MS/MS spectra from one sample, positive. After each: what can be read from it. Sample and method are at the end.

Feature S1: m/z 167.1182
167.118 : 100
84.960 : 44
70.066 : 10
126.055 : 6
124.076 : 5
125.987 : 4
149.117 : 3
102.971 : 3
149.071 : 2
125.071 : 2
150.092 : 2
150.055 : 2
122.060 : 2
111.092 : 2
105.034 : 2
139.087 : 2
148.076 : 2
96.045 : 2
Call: Tentative composition C9H15N2O+. Retention time: 72 s.

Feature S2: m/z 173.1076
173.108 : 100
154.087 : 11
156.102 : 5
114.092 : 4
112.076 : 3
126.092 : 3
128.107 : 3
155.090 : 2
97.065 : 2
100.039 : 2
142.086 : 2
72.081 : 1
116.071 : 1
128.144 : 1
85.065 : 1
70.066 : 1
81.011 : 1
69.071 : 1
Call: Unknown. Retention time: 72 s.

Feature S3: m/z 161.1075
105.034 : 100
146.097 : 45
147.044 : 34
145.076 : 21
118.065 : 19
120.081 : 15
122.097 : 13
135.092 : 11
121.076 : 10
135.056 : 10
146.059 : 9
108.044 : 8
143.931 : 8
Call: Tentative composition C10H13N2+. Some main peaks are unassigned, so the spectrum may be mixed. Retention time: 72 s.

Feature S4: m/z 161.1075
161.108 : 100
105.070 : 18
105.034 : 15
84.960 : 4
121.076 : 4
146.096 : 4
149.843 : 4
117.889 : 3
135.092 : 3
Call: Tentative composition C10H13N2+. Retention time: 72 s.

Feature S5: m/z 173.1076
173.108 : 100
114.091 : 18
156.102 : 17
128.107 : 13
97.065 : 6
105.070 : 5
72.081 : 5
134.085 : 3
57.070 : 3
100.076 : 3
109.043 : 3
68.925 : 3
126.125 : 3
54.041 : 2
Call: By mass alone: 105.070 C8H9+, 57.070 C4H9+. Retention time: 72 s.

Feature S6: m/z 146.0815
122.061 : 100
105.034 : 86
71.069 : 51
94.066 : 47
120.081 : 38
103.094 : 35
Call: Tentative composition C6H12NO3+. Some main peaks are unassigned, so the spectrum may be mixed. Retention time: 73 s.

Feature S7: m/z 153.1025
113.108 : 100
127.087 : 52 (C6H11N2O+ (C2H2 lost))
84.081 : 32 (C5H10N+ (C3H3NO lost))
96.081 : 16 (C6H10N+ (C2H3NO lost))
138.092 : 10
128.091 : 8
85.084 : 5
70.065 : 5 (C4H8N+ (C4H5NO lost))
85.076 : 4 (C4H9N2+ (C4H4O lost))
110.097 : 4
82.029 : 3
110.061 : 3
114.092 : 3
114.111 : 2
95.085 : 2
109.065 : 2
72.081 : 2
Call: Tentative composition C8H13N2O+. (p = 0.71). Retention time: 74 s.

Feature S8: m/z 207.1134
207.113 : 100 (precursor)
70.065 : 39 (C4H8N+ (C7H7NO2 lost))
180.113 : 36
190.122 : 32
189.102 : 32 (C11H13N2O+ (H2O lost))
163.087 : 26 (C9H11N2O+ (C2H4O lost))
108.045 : 26 (C6H6NO+ (C5H9NO lost))
189.066 : 19
165.102 : 18 (C9H13N2O+ (C2H2O lost))
136.040 : 16 (C7H6NO2+ (C4H9N lost))
179.119 : 16 (C10H15N2O+ (CO lost))
84.081 : 14 (C5H10N+ (C6H5NO2 lost))
190.087 : 14 (C11H12NO2+ (NH3 lost))
162.092 : 13 (C10H12NO+ (CH3NO lost))
176.107 : 13
110.060 : 13 (C6H8NO+ (C5H7NO lost))
109.076 : 13 (C6H9N2+ (C5H6O2 lost))
161.107 : 13 (C10H13N2+ (CH2O2 lost))
Call: Tentative composition C11H15N2O2+. (p = 0.84). Retention time: 74 s.

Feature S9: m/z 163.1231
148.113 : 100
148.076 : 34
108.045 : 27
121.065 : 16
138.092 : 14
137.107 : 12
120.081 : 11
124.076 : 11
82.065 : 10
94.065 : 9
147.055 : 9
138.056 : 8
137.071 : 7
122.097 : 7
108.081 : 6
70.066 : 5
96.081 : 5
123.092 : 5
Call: Tentative composition C10H15N2+. Retention time: 75 s.

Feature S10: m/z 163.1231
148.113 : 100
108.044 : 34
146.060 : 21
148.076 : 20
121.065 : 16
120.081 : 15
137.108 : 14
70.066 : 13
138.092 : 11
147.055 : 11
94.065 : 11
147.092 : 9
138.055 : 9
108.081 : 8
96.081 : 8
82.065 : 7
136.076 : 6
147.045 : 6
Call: Tentative composition C10H15N2+. Retention time: 75 s.

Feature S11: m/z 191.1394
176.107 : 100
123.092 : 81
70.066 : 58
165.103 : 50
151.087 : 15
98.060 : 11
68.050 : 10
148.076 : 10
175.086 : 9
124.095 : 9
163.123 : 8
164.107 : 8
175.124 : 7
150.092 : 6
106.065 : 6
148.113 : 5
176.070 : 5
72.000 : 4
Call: Tentative composition C8H19N2O3+. This scan alone may not settle the call. Some main peaks are unassigned, so the spectrum may be mixed. Retention time: 76 s.

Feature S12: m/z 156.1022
156.102 : 100 (precursor)
113.108 : 78
86.097 : 65 (C5H12N+ (C3H2O2 lost))
138.092 : 57 (C8H12NO+ (H2O lost))
96.081 : 30 (C6H10N+ (C2H4O2 lost))
128.107 : 17 (C7H14NO+ (CO lost))
85.076 : 13
95.086 : 12 (C7H11+ (CH3NO2 lost))
72.081 : 12 (C4H10N+ (C4H4O2 lost))
70.066 : 10 (C4H8N+ (C4H6O2 lost))
110.097 : 10 (C7H12N+ (CH2O2 lost))
128.090 : 9
97.065 : 9 (C6H9O+ (C2H5NO lost))
125.071 : 9
138.102 : 8
114.091 : 8 (C6H12NO+ (C2H2O lost))
114.111 : 8
84.081 : 6 (C5H10N+ (C3H4O2 lost))
Call: Ion C8H14NO2+, likely [M+H]+ of C8H13NO2; structure open. (p = 0.86). Retention time: 76 s.

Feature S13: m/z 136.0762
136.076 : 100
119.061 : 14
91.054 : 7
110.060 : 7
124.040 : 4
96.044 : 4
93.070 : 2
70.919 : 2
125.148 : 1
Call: The ion is C8H10NO+. Retention time: 76 s.

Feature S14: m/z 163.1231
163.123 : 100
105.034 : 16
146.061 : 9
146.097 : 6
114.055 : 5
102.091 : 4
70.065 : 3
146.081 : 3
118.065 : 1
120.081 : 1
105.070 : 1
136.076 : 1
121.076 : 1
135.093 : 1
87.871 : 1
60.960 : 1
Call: Tentative composition C10H15N2+. This scan alone may not settle the call. Retention time: 77 s.

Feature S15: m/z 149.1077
149.108 : 100 (precursor)
105.034 : 23
56.050 : 17 (C3H6N+ (C6H7N lost))
105.070 : 9 (C8H9+ (CH4N2 lost))
122.060 : 6
107.060 : 6 (C6H7N2+ (C3H6 lost))
106.066 : 2 (C7H8N+ (C2H5N lost))
82.066 : 2 (C5H8N+ (C4H5N lost))
132.081 : 2 (C9H10N+ (NH3 lost))
140.089 : 2
134.867 : 2
Call: Tentative composition C9H13N2+. (p = 0.67). Retention time: 77 s.

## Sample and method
Sample origin: Homo sapiens
Instrument: Q Exactive
Preparation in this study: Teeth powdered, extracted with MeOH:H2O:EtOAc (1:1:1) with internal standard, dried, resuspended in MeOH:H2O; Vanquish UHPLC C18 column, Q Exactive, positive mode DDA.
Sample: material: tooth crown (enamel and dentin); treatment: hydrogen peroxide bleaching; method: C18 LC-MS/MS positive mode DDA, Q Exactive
Dataset: phase 3 300 human teeth samples
MassIVE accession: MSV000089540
